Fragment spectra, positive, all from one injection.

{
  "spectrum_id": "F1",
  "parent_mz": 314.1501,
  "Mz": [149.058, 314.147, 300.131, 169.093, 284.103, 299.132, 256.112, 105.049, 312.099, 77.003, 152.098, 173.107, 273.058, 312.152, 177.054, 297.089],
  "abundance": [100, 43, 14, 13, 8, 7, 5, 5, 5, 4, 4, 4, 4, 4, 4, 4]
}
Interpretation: Tentative formulas, best first: C17H20N3O3+, score 0.32. RT = 2.4 min

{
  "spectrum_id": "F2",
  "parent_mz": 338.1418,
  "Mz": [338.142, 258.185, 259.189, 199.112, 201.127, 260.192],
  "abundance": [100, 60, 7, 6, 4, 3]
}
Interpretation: C17H24NO4S+; most likely C17H23NO4S as [M+H]+. No structure assigned. A better scan would help confirm this. (p = 0.90). RT = 2.4 min.
Annotated peaks: m/z 201.127 C14H17O+ | m/z 258.185 C17H24NO+ | m/z 338.142 C17H24NO4S+ (precursor)
Chance of each structure for C17H23NO4S [M+H]+: 13% CN1CCC23CCCCC2C1Cc1ccc(OS(=O)(=O)O)cc13 (in silico) | 87% something else

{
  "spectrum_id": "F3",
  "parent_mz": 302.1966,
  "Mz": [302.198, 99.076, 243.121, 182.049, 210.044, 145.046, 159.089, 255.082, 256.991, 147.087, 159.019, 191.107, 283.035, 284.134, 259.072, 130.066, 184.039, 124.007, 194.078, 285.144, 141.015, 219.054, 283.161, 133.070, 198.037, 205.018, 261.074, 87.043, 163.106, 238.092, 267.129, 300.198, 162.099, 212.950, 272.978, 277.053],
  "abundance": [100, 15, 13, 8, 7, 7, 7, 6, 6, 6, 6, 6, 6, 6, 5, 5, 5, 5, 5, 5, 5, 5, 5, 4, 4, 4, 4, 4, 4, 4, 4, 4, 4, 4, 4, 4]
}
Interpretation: Mass differences fit C3H9N to 243.121. Fragments with one fitting formula: 87.043 C4H7O2+. RT = 2.4 min

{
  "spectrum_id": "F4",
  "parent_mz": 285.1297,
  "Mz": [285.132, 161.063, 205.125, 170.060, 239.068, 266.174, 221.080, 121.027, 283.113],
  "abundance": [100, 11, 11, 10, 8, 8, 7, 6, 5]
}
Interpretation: Composition C12H22NaO6+; not identified further. Another ion of the same compound would help confirm this. RT = 2.4 min

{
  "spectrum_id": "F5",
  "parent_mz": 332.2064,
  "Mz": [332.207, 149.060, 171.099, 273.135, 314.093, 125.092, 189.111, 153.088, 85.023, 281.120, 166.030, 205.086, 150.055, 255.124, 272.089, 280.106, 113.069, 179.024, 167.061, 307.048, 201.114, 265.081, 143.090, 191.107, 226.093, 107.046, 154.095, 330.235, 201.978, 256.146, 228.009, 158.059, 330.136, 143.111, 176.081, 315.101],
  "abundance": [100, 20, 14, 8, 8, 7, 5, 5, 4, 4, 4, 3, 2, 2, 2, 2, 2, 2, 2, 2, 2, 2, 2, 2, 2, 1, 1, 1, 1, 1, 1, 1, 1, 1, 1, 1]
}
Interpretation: Tentatively the lipid CAR 9:1;O2 (C16H29NO6, [M+H]+). A better scan would help confirm this. (p = 0.66). RT = 2.5 min.
Annotated peaks: m/z 149.060 C9H9O2+ | m/z 150.055 C8H8NO2+ | m/z 153.088 C9H13O2+ | m/z 158.059 C10H8NO+ | m/z 171.099 C9H15O3+ | m/z 189.111 C9H17O4+ | m/z 332.207 C16H30NO6+ (precursor)

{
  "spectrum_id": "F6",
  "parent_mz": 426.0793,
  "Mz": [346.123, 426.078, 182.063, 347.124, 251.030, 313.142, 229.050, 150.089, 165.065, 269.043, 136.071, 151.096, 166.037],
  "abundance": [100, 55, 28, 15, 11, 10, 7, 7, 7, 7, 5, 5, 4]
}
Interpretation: C17H20N3O6S2+; most likely C17H19N3O6S2 as [M+H]+. No structure assigned. A better scan would help confirm this. (p = 0.74). RT = 2.5 min.
Annotated peaks: m/z 136.071 C3H10N3O3+ | m/z 150.089 C9H12NO+ | m/z 165.065 C8H9N2O2+ | m/z 229.050 C10H13O4S+ | m/z 346.123 C17H20N3O3S+ | m/z 426.078 C17H20N3O6S2+ (precursor)

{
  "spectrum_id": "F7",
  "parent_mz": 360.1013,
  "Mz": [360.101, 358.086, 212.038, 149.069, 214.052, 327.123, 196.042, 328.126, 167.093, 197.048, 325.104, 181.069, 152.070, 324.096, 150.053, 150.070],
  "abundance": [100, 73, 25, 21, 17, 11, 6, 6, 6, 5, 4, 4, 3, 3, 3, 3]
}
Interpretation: C17H18N3O4S+; most likely C17H17N3O4S as [M+H]+. No structure assigned. RT = 2.6 min

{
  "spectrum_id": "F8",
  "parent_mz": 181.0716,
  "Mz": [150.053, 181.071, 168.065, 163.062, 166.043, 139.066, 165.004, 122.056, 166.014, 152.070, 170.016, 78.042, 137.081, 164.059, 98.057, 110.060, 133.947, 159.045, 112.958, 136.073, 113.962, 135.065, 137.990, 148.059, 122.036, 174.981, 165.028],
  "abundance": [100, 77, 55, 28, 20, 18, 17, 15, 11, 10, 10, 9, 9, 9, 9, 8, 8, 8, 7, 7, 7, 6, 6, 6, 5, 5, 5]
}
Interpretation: Tentative composition C7H9N4O2+. This spectrum alone may not be enough to confirm it. RT = 2.6 min

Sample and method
Sample origin: Homo sapiens
Instrument: maXis
Sample: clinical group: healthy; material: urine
Project: DrugMetabolism
Accession: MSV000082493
